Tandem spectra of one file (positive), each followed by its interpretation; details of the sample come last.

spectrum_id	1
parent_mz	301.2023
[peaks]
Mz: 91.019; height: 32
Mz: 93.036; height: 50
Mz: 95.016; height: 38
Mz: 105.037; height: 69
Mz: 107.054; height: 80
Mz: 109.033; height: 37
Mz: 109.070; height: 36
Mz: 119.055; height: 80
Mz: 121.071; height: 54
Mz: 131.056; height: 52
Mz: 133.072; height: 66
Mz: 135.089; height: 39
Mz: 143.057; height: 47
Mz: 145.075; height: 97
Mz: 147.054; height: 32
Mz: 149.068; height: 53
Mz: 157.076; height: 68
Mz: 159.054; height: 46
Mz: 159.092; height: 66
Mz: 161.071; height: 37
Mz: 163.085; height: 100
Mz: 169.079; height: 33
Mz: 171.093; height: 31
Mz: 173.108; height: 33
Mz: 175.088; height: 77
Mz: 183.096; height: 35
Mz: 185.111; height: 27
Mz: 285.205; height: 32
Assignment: Low-mass fragments fit 173.108 C11H13N2+, 157.076 C10H9N2+. RT 475 s.

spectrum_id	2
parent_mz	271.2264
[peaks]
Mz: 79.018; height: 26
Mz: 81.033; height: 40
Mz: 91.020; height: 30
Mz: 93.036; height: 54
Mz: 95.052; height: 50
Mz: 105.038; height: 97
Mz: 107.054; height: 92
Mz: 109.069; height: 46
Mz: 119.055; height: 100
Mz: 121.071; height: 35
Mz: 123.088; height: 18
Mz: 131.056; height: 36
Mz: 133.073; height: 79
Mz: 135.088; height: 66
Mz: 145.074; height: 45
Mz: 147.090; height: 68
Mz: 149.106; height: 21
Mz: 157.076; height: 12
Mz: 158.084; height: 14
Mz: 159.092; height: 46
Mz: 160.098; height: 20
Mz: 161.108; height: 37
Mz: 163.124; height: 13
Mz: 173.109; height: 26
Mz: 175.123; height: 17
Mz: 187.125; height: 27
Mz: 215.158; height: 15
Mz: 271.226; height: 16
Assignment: Unassigned. RT 497 s.

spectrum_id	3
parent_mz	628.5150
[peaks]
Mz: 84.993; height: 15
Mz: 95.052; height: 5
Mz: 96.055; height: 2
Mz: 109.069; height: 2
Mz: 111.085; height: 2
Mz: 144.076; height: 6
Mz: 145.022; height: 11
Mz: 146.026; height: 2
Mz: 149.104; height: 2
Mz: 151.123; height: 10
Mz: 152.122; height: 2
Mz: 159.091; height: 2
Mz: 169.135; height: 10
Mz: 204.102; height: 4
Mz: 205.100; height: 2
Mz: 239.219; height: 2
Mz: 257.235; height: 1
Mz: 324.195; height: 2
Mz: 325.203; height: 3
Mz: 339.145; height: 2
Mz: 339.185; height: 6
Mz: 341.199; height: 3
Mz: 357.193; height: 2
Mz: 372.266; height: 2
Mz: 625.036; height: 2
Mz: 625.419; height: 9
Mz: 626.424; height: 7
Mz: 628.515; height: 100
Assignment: Low-mass fragments fit 151.123 C9H15N2+. RT 488 s.

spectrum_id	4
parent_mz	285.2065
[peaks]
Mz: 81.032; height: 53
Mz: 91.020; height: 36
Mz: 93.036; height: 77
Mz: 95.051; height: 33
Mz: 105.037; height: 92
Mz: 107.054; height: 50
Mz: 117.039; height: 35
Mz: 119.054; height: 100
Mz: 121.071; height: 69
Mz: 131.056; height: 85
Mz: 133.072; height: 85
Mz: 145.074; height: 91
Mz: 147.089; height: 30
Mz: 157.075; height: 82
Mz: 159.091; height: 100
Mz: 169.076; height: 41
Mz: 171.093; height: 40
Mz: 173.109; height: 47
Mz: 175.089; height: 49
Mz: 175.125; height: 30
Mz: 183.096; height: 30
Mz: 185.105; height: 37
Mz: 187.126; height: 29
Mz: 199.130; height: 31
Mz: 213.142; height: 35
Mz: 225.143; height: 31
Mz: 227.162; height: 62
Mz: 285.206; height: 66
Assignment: Low-mass fragments fit 169.076 C11H9N2+. RT 482 s.

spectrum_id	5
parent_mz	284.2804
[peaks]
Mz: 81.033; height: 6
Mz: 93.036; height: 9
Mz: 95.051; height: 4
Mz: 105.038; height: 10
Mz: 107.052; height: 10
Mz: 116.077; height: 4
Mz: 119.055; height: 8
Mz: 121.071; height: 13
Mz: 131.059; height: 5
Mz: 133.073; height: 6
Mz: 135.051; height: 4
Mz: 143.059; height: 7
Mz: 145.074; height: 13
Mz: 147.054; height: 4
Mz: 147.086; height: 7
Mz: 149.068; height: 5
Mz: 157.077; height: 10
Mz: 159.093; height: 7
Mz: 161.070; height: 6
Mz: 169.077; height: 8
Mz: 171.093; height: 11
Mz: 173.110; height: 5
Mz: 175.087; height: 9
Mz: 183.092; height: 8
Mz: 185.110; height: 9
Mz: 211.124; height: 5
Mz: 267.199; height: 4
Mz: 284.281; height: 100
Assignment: Low-mass fragments fit 81.033 C5H5O+. RT 480 s.

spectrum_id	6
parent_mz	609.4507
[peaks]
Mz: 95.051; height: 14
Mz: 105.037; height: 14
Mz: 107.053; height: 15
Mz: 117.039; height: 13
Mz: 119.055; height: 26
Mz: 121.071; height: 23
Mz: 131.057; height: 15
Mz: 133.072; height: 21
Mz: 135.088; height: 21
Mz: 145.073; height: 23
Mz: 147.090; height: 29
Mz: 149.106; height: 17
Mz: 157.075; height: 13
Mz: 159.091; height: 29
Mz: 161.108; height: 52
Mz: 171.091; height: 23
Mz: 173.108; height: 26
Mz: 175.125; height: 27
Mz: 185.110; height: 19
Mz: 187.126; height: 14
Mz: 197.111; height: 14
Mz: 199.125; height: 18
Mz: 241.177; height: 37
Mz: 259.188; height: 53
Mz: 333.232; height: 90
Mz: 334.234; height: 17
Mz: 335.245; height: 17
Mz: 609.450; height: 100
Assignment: Low-mass fragments fit 171.091 C11H11N2+, 161.108 C10H13N2+. RT 477 s.

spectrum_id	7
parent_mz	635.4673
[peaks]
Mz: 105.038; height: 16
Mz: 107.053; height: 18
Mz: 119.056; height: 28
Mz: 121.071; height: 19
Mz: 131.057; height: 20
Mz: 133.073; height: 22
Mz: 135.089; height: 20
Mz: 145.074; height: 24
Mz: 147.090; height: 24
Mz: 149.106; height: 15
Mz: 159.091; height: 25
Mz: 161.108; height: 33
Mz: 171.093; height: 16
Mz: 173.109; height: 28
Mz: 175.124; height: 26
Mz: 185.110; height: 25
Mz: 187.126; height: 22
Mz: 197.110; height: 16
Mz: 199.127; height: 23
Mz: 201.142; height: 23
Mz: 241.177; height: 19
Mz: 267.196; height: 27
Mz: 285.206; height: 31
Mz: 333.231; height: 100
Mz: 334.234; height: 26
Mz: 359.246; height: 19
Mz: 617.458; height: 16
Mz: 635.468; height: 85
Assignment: Low-mass fragments fit 161.108 C10H13N2+. RT 492 s.

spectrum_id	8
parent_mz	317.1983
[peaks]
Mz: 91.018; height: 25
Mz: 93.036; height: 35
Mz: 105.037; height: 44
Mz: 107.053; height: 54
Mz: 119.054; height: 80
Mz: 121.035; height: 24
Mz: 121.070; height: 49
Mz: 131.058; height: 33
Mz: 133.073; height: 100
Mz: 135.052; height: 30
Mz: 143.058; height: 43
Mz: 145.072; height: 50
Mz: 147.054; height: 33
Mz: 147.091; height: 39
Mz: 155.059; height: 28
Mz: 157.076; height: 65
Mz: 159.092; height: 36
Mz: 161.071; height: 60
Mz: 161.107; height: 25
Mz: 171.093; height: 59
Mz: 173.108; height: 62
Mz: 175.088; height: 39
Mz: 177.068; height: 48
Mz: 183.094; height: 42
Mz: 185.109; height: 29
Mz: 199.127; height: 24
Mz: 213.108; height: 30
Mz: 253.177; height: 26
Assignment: Low-mass fragments fit 173.108 C11H13N2+, 161.107 C10H13N2+, 157.076 C10H9N2+. RT 474 s.

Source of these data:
Source: Sarcophyton glaucum
Instrument: maXis
Material: soft coral tissue, dried
Method: C18 reverse phase, ESI positive, maXis
Extract: dichloromethane-methanol (1:1)
Genotype: clade D
Latitude and longitude as deposited: 7.08 N, 134.26 E
Study: Sarcophyton coral samples from Palau
Tags: coral
Repository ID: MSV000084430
